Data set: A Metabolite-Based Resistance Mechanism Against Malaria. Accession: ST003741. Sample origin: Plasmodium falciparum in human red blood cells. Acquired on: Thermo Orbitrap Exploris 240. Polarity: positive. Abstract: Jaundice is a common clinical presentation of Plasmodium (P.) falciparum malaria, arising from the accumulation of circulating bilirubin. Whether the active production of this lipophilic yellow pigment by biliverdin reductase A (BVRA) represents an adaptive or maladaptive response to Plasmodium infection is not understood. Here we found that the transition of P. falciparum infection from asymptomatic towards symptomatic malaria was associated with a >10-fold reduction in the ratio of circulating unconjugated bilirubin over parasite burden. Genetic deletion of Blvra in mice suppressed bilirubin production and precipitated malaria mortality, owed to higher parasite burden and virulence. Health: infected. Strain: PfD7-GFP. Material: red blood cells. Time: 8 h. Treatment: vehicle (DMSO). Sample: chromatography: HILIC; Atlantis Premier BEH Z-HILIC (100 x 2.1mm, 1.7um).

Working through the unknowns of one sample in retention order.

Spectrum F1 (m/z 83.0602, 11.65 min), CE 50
42.0338 999 C2H4N+ (C2H3N lost)
83.0603 309 C4H7N2+ precursor
66.7048 30
63.7950 29
48.0162 27
Assignment: The ion is C4H7N2+. This scan alone may not settle the call. Confidence 0.98.

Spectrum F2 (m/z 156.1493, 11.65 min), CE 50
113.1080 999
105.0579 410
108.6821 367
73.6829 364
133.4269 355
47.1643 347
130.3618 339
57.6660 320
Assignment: The ion is C8H18N3+. This scan alone may not settle the call. Some main peaks are unassigned, so the spectrum may be mixed.

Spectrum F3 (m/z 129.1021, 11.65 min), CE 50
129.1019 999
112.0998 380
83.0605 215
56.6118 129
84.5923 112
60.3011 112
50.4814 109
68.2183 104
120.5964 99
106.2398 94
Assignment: Ion C6H13N2O+, likely [M+H]+ of C6H12N2O; structure open.
